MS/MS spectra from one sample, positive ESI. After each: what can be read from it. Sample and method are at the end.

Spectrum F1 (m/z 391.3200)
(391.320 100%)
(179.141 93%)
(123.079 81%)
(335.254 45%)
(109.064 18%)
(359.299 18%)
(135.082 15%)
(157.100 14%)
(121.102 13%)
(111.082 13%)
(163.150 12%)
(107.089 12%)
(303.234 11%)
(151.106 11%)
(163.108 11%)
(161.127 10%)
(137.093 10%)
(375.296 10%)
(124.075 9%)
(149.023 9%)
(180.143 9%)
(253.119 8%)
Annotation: Ion formula probably C25H43O3+. Much of the strong signal is not assigned to this ion. It comes off at 8.0 min.

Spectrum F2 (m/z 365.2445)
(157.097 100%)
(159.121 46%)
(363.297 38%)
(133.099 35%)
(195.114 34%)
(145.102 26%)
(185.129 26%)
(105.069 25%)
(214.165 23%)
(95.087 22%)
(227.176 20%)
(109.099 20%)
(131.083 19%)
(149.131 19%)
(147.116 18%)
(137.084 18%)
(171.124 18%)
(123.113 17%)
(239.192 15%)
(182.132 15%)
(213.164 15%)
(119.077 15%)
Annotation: Composition C23H34NaO2+; not identified further. Another ion of the same compound would help confirm this. It comes off at 8.1 min.

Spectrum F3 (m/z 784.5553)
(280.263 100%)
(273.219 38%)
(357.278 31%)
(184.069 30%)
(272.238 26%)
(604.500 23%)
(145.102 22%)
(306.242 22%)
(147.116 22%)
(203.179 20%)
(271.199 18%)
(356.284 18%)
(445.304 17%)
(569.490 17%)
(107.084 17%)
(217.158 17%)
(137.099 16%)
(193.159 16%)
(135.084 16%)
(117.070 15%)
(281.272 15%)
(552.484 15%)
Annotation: Low-mass fragments fit 145.102 C11H13+. No formula scored well. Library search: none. It comes off at 8.1 min.

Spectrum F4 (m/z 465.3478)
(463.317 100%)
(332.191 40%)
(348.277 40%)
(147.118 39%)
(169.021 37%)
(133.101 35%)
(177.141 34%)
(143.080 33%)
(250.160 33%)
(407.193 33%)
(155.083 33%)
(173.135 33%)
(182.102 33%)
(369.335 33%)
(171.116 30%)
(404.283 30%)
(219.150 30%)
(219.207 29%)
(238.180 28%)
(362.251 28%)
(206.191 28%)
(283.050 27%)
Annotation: Low-mass fragments fit 147.118 C11H15+, 133.101 C10H13+. No formula scored well. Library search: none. It comes off at 8.1 min.

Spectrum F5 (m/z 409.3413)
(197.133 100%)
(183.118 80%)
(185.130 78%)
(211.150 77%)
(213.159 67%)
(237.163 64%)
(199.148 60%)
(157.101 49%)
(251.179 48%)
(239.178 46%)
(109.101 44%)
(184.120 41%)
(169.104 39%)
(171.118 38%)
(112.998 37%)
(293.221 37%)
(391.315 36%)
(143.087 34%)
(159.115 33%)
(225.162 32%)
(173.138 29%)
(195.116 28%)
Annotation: Low-mass fragments fit 157.101 C12H13+, 109.101 C8H13+. Ranked ion formulas (unconfirmed): C24H45N2O3+ 0.28. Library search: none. It comes off at 8.1 min.

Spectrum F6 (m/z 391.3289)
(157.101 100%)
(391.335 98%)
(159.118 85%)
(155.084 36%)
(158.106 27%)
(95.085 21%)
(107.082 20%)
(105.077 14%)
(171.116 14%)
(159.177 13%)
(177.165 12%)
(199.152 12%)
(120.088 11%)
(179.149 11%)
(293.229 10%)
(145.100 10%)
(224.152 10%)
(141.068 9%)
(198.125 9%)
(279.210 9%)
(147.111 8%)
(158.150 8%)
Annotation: Low-mass fragments fit 95.085 C7H11+. No formula scored well. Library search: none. It comes off at 8.2 min.

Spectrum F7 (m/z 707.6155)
(365.302 100%)
(367.318 46%) <C21H44NaO3+>
(366.303 22%)
(363.290 10%)
Annotation: Ion formula probably C42H84NaO6+. It comes off at 8.2 min.

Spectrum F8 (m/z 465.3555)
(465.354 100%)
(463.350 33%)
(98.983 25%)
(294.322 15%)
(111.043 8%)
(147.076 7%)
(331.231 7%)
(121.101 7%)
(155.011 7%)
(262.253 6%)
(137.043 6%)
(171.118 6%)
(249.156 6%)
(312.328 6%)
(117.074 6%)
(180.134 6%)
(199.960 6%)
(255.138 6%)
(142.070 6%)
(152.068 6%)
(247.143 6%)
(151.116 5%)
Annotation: Low-mass fragments fit 171.118 C13H15+, 147.076 C5H11N2O3+. No formula scored well. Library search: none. It comes off at 8.4 min.

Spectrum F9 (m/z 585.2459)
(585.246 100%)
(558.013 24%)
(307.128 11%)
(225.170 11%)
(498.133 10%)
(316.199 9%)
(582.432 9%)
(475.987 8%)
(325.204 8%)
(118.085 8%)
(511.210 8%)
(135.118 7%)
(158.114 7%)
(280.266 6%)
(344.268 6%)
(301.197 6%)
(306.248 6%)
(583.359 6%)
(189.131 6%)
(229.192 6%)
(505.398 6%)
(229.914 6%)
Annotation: Low-mass fragments fit 135.118 C10H15+. No formula scored well. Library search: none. It comes off at 8.4 min.

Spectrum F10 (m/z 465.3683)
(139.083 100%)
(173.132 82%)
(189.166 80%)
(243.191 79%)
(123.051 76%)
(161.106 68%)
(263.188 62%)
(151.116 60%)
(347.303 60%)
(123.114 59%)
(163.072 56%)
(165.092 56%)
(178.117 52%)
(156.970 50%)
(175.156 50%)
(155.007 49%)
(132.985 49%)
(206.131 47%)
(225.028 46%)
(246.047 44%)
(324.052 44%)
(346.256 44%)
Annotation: Composition C30H50NaO2+; not identified further. Another ion of the same compound would help confirm this. It comes off at 8.6 min.

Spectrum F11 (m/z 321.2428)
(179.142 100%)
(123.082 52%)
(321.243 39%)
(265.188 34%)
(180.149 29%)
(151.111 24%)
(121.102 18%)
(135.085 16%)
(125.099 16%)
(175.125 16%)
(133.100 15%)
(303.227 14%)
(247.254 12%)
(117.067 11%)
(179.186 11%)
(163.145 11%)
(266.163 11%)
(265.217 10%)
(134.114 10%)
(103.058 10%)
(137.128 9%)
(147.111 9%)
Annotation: Composition C20H33O3+; not identified further. It comes off at 8.7 min.

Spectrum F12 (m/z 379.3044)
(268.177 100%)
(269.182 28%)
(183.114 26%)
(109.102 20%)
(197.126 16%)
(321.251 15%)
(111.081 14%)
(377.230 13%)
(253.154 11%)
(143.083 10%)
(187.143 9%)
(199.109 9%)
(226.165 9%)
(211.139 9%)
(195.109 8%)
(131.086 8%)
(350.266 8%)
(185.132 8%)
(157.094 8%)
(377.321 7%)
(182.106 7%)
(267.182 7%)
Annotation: Low-mass fragments fit 131.086 C10H11+, 109.102 C8H13+. No formula scored well. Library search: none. It comes off at 8.8 min.

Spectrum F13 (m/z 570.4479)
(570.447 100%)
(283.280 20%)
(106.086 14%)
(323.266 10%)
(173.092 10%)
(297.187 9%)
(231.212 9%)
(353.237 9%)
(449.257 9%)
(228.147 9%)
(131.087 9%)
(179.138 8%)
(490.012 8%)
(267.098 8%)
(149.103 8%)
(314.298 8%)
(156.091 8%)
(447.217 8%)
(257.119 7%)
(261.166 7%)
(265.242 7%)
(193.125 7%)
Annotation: Ion formula probably C34H61NNaO4+. Another ion of the same compound would help confirm this. It comes off at 8.8 min.

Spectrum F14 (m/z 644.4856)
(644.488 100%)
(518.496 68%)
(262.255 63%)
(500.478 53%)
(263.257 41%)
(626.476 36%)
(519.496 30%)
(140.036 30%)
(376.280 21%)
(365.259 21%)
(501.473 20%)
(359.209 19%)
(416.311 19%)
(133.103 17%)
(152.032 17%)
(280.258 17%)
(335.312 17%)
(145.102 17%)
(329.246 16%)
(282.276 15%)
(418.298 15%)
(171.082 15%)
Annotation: Precursor loses H2O to 626.476. Low-mass fragments fit 145.102 C11H13+. No formula scored well. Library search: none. It comes off at 8.9 min.

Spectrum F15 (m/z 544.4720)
(257.225 100%) <C19H29+>
(252.232 72%) <C16H30NO+>
(526.468 55%)
(274.252 45%) <C19H32N+>
(173.128 37%)
(109.102 35%) <C8H13+>
(145.087 32%) <C7H13O3+>
(255.206 30%)
(147.118 28%) <C11H15+>
(253.231 26%)
(508.449 26%) <C35H58NO+ (2 H2O lost)>
(276.232 24%) <C18H30NO+>
(128.066 21%)
(480.469 21%)
(193.193 21%)
(141.110 20%)
(124.121 20%)
(119.086 18%) <C9H11+>
(239.893 18%)
(159.082 18%) <C11H11O+>
(245.224 18%)
(494.010 18%)
Annotation: Ion formula probably C35H62NO3+. It comes off at 9.0 min.

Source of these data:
Sample origin: Oculina patagonica
Mass spectrometer: maXis
Material: coral tissue
Treatment: coral with the two vibrios in separate membranes
Setting: 28 °C
Method: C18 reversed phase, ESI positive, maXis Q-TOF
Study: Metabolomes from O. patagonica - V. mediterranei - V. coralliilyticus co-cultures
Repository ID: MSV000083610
